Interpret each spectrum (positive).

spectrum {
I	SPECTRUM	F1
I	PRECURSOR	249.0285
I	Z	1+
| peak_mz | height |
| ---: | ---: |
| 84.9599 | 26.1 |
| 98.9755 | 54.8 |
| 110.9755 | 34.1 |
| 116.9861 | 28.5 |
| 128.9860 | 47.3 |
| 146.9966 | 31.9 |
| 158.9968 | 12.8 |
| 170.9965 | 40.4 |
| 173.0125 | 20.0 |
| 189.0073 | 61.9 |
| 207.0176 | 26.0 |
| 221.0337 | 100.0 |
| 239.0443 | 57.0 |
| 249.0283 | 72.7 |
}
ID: Reads as calcium adduct ion (CaC7H13O7+). Estimated probability 0.84. tR 52 s.

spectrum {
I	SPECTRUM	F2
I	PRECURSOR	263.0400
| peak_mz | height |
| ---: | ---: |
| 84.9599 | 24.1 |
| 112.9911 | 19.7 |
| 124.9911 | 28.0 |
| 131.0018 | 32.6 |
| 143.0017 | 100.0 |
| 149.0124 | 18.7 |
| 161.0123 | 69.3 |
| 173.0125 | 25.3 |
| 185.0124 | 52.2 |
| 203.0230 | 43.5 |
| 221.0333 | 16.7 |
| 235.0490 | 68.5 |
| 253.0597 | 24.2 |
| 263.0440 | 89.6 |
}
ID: Not annotated. tR 55 s.

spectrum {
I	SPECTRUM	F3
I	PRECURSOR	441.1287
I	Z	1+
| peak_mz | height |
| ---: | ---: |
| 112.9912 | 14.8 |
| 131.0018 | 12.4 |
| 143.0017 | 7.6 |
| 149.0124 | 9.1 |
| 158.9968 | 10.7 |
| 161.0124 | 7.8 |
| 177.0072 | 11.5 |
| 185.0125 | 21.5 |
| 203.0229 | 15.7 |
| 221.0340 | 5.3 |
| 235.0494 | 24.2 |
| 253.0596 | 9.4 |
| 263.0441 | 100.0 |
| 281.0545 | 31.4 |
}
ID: Likely metal adduct ion. Estimated probability 0.80. tR 57 s.

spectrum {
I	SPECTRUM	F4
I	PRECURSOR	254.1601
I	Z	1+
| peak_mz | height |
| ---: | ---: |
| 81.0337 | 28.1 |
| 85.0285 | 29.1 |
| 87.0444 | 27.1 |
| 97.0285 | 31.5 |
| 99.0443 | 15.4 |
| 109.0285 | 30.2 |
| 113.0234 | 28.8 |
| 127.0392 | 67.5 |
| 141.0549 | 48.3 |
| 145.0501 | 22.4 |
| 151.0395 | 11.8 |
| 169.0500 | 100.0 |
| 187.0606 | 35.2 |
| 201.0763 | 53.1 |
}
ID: No confident match or formula. tR 59 s.

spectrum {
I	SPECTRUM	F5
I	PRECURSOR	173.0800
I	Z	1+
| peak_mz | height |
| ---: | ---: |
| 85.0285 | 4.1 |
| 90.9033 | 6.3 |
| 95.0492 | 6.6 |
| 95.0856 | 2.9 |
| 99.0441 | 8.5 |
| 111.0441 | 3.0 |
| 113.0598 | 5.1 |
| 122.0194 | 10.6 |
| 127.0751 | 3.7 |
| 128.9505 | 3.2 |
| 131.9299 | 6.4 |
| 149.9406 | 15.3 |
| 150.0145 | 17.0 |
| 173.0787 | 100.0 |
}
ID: Losses from the precursor: CH2O2 to 127.0751, C2H4O2 to 113.0598. By mass alone: 127.0751 C7H11O2+, 113.0598 C6H9O2+, 111.0441 C6H7O2+, 99.0441 C5H7O2+, 95.0856 C7H11+, 95.0492 C6H7O+, 85.0285 C4H5O2+. tR 60 s.

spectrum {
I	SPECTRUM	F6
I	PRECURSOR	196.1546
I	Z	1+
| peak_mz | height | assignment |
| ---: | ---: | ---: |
| 75.0444 | 27.1 | C3H7O2+ |
| 85.0286 | 20.3 | C4H5O2+ |
| 87.0442 | 100.0 | C4H7O2+ |
| 97.0286 | 7.5 |  |
| 99.0441 | 9.1 | C5H7O2+ (C3H15NO2 lost) |
| 101.0597 | 15.6 | C5H9O2+ (C3H13NO2 lost) |
| 113.9642 | 7.0 |  |
| 115.0390 | 8.7 |  |
| 129.0547 | 27.2 |  |
| 136.0758 | 7.2 |  |
| 147.0651 | 26.6 |  |
| 154.0503 | 7.6 |  |
| 164.0710 | 7.8 |  |
| 190.9532 | 7.5 |  |
}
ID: C8H22NO4+; most likely C8H18O4 as [M+NH4]+. No structure assigned. Estimated probability 0.83. tR 61 s.

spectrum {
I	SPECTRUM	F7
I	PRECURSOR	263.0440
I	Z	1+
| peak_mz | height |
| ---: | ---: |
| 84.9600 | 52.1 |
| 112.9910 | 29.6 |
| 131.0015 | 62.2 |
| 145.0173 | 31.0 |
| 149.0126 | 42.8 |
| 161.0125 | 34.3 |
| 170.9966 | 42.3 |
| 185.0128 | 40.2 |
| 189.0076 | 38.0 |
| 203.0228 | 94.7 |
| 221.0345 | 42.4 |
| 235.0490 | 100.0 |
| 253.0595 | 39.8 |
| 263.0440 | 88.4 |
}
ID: Likely metal adduct ion. Estimated probability 0.86. tR 61 s.

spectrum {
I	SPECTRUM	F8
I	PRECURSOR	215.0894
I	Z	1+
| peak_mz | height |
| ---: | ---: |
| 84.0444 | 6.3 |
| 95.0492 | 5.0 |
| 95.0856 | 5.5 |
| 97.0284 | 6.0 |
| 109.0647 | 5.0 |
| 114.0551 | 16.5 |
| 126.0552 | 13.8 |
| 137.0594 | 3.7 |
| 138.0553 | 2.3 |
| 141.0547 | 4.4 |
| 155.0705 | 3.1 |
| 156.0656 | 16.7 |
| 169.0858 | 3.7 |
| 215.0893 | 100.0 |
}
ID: Tentative composition C8H16NaO5+. A better scan would help confirm this. tR 63 s.

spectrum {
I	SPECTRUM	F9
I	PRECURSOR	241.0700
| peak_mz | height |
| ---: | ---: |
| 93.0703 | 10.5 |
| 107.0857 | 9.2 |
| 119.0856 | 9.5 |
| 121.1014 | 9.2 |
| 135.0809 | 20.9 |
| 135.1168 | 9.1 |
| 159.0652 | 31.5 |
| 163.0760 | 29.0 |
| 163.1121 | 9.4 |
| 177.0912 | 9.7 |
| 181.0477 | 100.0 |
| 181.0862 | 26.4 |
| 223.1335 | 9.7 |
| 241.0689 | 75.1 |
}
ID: Losses from the precursor: C2H4O2 to 181.0477. By mass alone: 159.0652 C7H11O4+, 135.0809 C9H11O+, 107.0857 C8H11+, 93.0703 C7H9+. tR 68 s.

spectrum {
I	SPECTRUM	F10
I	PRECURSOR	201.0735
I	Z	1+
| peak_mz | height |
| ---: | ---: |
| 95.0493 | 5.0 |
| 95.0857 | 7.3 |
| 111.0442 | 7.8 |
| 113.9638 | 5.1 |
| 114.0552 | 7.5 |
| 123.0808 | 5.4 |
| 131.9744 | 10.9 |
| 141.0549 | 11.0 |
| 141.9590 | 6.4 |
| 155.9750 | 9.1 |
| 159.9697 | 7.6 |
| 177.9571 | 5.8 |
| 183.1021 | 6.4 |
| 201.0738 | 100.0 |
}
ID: Tentative composition C7H14NaO5+. A better scan would help confirm this. tR 75 s.

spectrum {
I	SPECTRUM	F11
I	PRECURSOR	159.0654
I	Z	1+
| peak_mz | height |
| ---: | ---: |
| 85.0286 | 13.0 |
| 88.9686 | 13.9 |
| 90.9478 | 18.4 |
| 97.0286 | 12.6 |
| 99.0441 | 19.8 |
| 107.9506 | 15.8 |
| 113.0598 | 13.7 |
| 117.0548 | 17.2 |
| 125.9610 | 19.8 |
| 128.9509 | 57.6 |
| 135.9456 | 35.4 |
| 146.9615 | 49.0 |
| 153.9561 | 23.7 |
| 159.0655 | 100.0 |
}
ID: Likely inorganic or metal-containing ion. Estimated probability 0.80. tR 80 s.

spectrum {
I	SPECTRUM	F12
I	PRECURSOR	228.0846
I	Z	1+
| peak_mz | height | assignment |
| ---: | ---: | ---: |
| 83.0854 | 2.7 |  |
| 100.1121 | 29.6 | C6H14N+ |
| 101.1157 | 31.6 |  |
| 105.9349 | 2.9 |  |
| 109.1013 | 3.6 |  |
| 128.9507 | 9.0 |  |
| 146.9622 | 2.8 |  |
| 163.9406 | 15.8 |  |
| 181.9515 | 11.5 |  |
| 186.9561 | 5.3 |  |
| 196.0583 | 100.0 | C7H11NNaO4+ (CH4O lost) |
| 205.0027 | 3.4 |  |
| 210.1682 | 20.4 |  |
| 228.0846 | 60.6 | C8H15NNaO5+ (precursor) |
}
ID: C8H15NNaO5+; most likely C8H15NO5 as [M+Na]+. No structure assigned. Estimated probability 0.73. tR 83 s.
Ranked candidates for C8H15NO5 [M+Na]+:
  COC1OC(CO)C(O)C1NC(C)=O, p=0.05
  N-(4,5-dihydroxy-6-methoxyoxan-3-yl)acetamide, COC1OCC(NC(C)=O)C(O)C1O, p=0.05
  none of these, p=0.90

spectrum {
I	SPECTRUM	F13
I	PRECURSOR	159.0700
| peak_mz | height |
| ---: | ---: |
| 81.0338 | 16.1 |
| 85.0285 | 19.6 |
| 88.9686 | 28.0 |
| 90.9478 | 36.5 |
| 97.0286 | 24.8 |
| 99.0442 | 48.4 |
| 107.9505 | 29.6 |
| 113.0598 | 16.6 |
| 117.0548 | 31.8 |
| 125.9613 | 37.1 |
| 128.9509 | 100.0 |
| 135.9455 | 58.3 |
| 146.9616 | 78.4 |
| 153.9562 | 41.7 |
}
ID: Likely inorganic or metal-containing ion. A better scan would help confirm this. Estimated probability 0.78. tR 86 s.

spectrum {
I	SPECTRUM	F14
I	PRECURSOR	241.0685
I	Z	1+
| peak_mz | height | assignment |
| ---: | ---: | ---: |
| 107.0857 | 18.4 |  |
| 135.0805 | 17.4 |  |
| 153.0910 | 10.2 |  |
| 159.0657 | 18.2 | C7H11O4+ (C2H3NaO2 lost) |
| 163.0758 | 19.1 |  |
| 167.0707 | 10.1 | C9H11O3+ (H3NaO3 lost) |
| 177.0918 | 10.0 |  |
| 181.0473 | 77.2 | C7H10NaO4+ (C2H4O2 lost) |
| 181.0862 | 22.7 |  |
| 195.1022 | 10.5 |  |
| 196.1265 | 21.4 |  |
| 209.0805 | 10.3 |  |
| 223.0964 | 10.6 |  |
| 241.0685 | 100.0 | C9H14NaO6+ (precursor) |
}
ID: [M+Na]+ of C9H14O6; a weak lead is triacetin, CC(=O)OCC(COC(C)=O)OC(C)=O or something close to it. Estimated probability 0.61. tR 94 s.

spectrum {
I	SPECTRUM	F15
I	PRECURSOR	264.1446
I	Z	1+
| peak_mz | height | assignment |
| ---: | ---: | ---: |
| 83.0493 | 23.1 | C5H7O+ |
| 84.0446 | 67.5 | C4H6NO+ |
| 110.0606 | 22.6 | C6H8NO+ |
| 111.0443 | 63.5 | C6H7O2+ |
| 126.0550 | 78.4 | C6H8NO2+ |
| 128.0708 | 80.8 | C6H10NO2+ |
| 140.0709 | 77.6 | C7H10NO2+ |
| 142.0867 | 19.6 | C7H12NO2+ |
| 168.0659 | 20.5 | C8H10NO3+ (C3H12O3 lost) |
| 214.1073 | 100.0 | C10H16NO4+ (CH6O2 lost) |
| 222.8993 | 22.3 |  |
| 232.1193 | 84.5 |  |
| 240.9108 | 69.9 |  |
| 246.1133 | 51.1 |  |
}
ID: C11H22NO6+; most likely C11H21NO6 as [M+H]+. No structure assigned. Estimated probability 0.82. tR 120 s.

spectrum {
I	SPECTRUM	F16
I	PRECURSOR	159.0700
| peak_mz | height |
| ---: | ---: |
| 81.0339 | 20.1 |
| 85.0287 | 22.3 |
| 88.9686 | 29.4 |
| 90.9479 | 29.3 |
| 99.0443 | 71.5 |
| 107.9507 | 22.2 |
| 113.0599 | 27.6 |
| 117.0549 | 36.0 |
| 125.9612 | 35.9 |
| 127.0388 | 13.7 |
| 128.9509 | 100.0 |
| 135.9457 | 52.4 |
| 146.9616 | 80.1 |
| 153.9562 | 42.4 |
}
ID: Likely inorganic or metal-containing ion. A better scan would help confirm this. Estimated probability 0.78. tR 124 s.

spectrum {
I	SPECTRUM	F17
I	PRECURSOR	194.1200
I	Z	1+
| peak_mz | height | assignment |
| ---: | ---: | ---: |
| 107.0492 | 4.1 | C7H7O+ (C4H9NO lost) |
| 135.0442 | 50.8 | C8H7O2+ (C3H9N lost) |
| 141.9704 | 1.1 |  |
| 145.0498 | 1.7 |  |
| 148.1121 | 3.9 | C10H14N+ (CH2O2 lost) |
| 170.9732 | 2.1 |  |
| 176.1069 | 10.7 | C11H14NO+ (H2O lost) |
| 194.1178 | 100.0 | C11H16NO2+ (precursor) |
}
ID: C11H16NO2+; most likely C11H15NO2 as [M+H]+. No structure assigned. Estimated probability 0.82. tR 125 s.

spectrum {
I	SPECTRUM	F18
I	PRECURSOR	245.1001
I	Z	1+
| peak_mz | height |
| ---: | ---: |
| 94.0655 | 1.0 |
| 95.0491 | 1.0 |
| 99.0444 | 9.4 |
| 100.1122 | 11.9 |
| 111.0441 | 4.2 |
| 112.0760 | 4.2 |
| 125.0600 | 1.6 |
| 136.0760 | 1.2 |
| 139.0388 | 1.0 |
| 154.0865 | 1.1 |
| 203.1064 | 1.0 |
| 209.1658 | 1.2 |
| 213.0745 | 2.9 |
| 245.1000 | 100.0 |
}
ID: Composition C9H18NaO6+; not identified further. This ion alone may not settle the call. tR 126 s.

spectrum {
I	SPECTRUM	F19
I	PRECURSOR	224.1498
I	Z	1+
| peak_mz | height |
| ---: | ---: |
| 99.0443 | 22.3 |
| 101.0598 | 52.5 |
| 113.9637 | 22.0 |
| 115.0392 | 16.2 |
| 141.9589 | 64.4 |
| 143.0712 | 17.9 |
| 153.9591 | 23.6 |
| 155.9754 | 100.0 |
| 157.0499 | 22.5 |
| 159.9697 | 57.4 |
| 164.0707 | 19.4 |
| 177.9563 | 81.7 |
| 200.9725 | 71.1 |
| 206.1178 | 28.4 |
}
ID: Likely inorganic or metal-containing ion. A better scan would help confirm this. Estimated probability 0.78. tR 127 s.

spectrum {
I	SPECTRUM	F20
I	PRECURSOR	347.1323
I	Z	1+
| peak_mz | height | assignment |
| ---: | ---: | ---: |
| 112.0759 | 0.8 |  |
| 129.0184 | 5.3 | C5H5O4+ |
| 155.0681 | 0.8 | C6H12NaO3+ |
| 185.0812 | 1.3 | C9H13O4+ |
| 187.0582 | 1.1 | C6H12NaO5+ |
| 201.0733 | 2.7 | C7H14NaO5+ |
| 229.1044 | 1.1 | C9H18NaO5+ |
| 280.0263 | 0.7 |  |
| 315.1038 | 10.3 |  |
| 347.1319 | 100.0 | C13H24NaO9+ (precursor) |
}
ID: Tentative composition C13H24NaO9+. Estimated probability 0.81. tR 133 s.

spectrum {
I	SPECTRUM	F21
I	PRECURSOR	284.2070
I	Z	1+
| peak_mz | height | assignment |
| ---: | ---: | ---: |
| 87.0442 | 2.5 |  |
| 89.0599 | 77.9 | C4H9O2+ |
| 133.0862 | 58.9 |  |
| 151.0968 | 3.2 |  |
| 177.1124 | 8.3 |  |
| 195.1234 | 3.1 |  |
| 239.1493 | 100.0 | C10H23O6+ (C2H7N lost) |
| 239.1739 | 3.2 |  |
}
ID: Tentatively 3,6,9,12,15-Pentaoxaheptadecan-1-ol, CCOCCOCCOCCOCCOCCO (C12H26O6, [M+NH4]+). Class: Organooxygen compounds. Estimated probability 0.55. tR 137 s.
Ranked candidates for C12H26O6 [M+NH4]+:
  3,6,9,12,15-Pentaoxaheptadecan-1-ol, CCOCCOCCOCCOCCOCCO, p=0.55
  none of these, p=0.45

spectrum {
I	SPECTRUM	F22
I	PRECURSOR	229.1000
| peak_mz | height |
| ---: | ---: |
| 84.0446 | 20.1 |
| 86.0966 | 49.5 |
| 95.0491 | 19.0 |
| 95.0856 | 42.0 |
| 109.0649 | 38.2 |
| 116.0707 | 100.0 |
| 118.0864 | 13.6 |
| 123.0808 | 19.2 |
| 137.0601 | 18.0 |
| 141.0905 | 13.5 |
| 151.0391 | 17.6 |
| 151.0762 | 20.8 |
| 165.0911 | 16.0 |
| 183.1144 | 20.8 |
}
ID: By mass alone: 165.0911 C10H13O2+, 137.0601 C8H9O2+, 123.0808 C8H11O+, 118.0864 C5H12NO2+, 116.0707 C5H10NO2+, 109.0649 C7H9O+, 95.0856 C7H11+, 95.0491 C6H7O+, 86.0966 C5H12N+, 84.0446 C4H6NO+. Often a marker: 86.0966 (leucine or isoleucine immonium), 84.0446 (glutamate or glutamine fragment); isomers are possible. tR 144 s.

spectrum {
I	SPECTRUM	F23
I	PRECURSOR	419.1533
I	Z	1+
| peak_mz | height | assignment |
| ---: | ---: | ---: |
| 213.0374 | 19.2 | C7H10NaO6+ |
| 229.1051 | 100.0 | C9H18NaO5+ |
| 419.1515 | 25.9 | C16H28NaO11+ (precursor) |
}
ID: C16H28NaO11+; most likely C16H28O11 as [M+Na]+. No structure assigned. Estimated probability 0.80. tR 146 s.

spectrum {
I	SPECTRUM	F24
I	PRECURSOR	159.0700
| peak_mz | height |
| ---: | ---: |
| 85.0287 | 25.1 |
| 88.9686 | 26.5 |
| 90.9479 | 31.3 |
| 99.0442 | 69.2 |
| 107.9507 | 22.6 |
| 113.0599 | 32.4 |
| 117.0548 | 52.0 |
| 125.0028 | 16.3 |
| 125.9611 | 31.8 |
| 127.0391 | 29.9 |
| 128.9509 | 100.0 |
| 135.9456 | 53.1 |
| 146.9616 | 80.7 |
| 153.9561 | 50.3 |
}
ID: Likely inorganic or metal-containing ion. A better scan would help confirm this. Estimated probability 0.78. tR 150 s.

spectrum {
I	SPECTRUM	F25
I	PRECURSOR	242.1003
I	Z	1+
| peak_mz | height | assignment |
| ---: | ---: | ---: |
| 133.1016 | 2.7 |  |
| 150.0911 | 2.5 |  |
| 166.0841 | 11.9 | C7H13NNaO2+ (C2H4O3 lost) |
| 196.0582 | 45.4 | C7H11NNaO4+ (C2H6O lost) |
| 210.0741 | 100.0 | C8H13NNaO4+ (CH4O lost) |
| 210.1084 | 2.8 |  |
| 224.0921 | 2.8 |  |
| 224.1349 | 2.2 |  |
| 242.0998 | 13.9 | C9H17NNaO5+ (precursor) |
}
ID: Tentative composition C9H17NNaO5+. Estimated probability 0.66. tR 154 s.

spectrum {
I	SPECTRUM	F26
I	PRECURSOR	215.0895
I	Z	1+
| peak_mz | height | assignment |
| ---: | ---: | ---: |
| 95.0493 | 12.0 | C6H7O+ |
| 95.0857 | 5.1 | C7H11+ |
| 109.0648 | 5.6 | C7H9O+ |
| 109.1011 | 2.7 |  |
| 125.0596 | 6.1 | C7H9O2+ (CH7NaO3 lost) |
| 137.0597 | 5.7 | C8H9O2+ (H7NaO3 lost) |
| 141.0547 | 2.7 | C7H9O3+ (CH7NaO2 lost) |
| 142.0043 | 2.1 |  |
| 151.0756 | 2.2 |  |
| 155.0703 | 2.7 | C8H11O3+ (H5NaO2 lost) |
| 169.0859 | 4.3 |  |
| 183.0771 | 15.4 |  |
| 197.0807 | 2.7 |  |
| 215.0894 | 100.0 | C8H16NaO5+ (precursor) |
}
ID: Tentative composition C8H16NaO5+. A better scan would help confirm this. Estimated probability 0.86. tR 155 s.

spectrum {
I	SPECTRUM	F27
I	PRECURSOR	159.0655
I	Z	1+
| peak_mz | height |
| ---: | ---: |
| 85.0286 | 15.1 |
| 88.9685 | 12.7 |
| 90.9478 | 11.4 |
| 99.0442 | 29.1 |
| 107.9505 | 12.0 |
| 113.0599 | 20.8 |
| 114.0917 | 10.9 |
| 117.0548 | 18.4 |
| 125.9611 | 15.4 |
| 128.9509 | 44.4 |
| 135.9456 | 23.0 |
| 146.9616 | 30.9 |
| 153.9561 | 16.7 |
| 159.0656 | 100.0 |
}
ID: C7H11O4+; most likely C7H10O4 as [M+H]+. No structure assigned. tR 156 s.

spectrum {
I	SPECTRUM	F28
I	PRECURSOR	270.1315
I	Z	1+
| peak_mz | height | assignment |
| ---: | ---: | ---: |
| 206.0791 | 33.6 |  |
| 229.1047 | 17.7 | C9H18NaO5+ (C2H3N lost) |
| 238.1054 | 100.0 | C10H17NNaO4+ (CH4O lost) |
| 270.1307 | 50.3 | C11H21NNaO5+ (precursor) |
}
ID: Tentative composition C11H21NNaO5+. Estimated probability 0.62. tR 158 s.

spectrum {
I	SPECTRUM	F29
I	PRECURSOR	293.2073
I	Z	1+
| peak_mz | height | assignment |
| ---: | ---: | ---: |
| 87.0805 | 3.3 |  |
| 97.0648 | 2.9 |  |
| 111.0806 | 2.5 |  |
| 125.0598 | 14.2 | C7H9O2+ |
| 139.0754 | 7.7 | C8H11O2+ |
| 142.0865 | 3.1 |  |
| 157.0862 | 100.0 | C8H13O3+ |
| 184.0970 | 2.8 |  |
| 216.1234 | 39.7 | C10H18NO4+ (C3H11NO lost) |
| 275.1382 | 2.1 |  |
}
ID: Tentative composition C13H29N2O5+. This ion alone may not settle the call. Estimated probability 0.55. tR 159 s.

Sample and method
Source given for the study: environmental samples
Mass spectrometer: Q Exactive
Setting: coral reef, Moorea
Material: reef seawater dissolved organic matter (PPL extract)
Extract: solid-phase extraction (PPL)
Study: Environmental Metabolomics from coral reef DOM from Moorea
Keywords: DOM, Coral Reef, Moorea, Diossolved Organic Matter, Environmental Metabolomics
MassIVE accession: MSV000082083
